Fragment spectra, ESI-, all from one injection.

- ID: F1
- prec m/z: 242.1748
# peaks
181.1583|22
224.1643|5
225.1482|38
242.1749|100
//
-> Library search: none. No formula scored well. Precursor loses NH3 to 225.1482, H2O to 224.1643. tR 181 s. CE 30.

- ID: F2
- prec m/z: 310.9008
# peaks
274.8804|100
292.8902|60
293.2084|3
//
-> Reads as inorganic or metal-containing ion. Estimated probability 0.65. tR 220 s. CE 30.

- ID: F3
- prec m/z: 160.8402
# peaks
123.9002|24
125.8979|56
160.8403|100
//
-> Reads as inorganic or metal-containing ion. This scan alone may not settle the call. Estimated probability 0.69. tR 22 s. CE 30.

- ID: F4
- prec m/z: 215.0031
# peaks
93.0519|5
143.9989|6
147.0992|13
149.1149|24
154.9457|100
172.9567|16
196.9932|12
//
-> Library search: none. Tentative formulas, best first: C10H9Cl2O- (40% of fragment height); C9H9ClO2P- (48% of fragment height). The spectrum may be mixed. tR 282 s. CE 30.

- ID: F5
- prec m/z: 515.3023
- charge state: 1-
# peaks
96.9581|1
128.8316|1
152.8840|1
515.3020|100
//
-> Tentative composition C30H43O7-. tR 31 s. CE 30.

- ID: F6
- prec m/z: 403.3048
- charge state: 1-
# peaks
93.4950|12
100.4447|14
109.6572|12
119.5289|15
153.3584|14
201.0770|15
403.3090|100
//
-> Tentative composition C22H43O6-. This scan alone may not settle the call. tR 189 s. CE 30.

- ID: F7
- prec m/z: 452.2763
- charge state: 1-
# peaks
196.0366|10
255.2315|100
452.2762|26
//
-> Ion formula C21H43NO7P-; adduct and structure open. This scan alone may not settle the call. tR 86 s. CE 30.

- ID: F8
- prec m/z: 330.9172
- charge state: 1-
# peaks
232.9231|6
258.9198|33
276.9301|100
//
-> Reads as inorganic or metal-containing ion. Estimated probability 0.80. tR 22 s. CE 30.

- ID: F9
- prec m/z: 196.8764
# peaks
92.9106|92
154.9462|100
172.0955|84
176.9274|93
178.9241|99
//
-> Reads as inorganic or metal-containing ion. Estimated probability 0.65. tR 332 s. CE 30.

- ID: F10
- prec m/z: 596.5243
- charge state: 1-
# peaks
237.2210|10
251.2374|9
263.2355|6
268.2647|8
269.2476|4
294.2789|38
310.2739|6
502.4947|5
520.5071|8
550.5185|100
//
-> Ion formula C36H70NO5-; adduct and structure open. This scan alone may not settle the call. tR 361 s. CE 30.

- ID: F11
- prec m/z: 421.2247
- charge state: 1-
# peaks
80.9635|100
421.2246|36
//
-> Ion formula C20H37O7S-; adduct and structure open. This scan alone may not settle the call. Much of the strong signal is not assigned to this ion. tR 45 s. CE 30.

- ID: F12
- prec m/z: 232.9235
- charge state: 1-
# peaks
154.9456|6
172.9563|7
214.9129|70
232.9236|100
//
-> Reads as inorganic or metal-containing ion. Estimated probability 0.80. tR 338 s. CE 30.

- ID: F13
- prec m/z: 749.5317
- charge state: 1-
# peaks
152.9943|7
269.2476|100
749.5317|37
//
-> Ion formula C40H78O10P-; adduct and structure open. This scan alone may not settle the call. tR 305 s. CE 30.

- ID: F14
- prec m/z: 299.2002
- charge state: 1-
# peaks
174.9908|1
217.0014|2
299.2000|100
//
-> Ion formula C18H28NaO2-; adduct and structure open. This ion alone may not settle the call. tR 85 s. CE 30.

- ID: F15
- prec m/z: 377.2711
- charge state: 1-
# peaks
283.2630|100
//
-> Ion formula C23H37O4-; adduct and structure open. tR 194 s. CE 30.

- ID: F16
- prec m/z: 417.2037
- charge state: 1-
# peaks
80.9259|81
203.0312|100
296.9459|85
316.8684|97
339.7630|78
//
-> Tentative composition C22H29N2O6-. Much of the strong signal is not assigned to this ion. tR 189 s. CE 30.

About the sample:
Sample origin: Homo sapiens
Acquired on: Thermo Q Exactive Plus Orbitrap
Material: jejunum lumen supernatant
Time: time point 19
Method: CSH, negative mode
Sample metadata: factor: Time point 19
Study: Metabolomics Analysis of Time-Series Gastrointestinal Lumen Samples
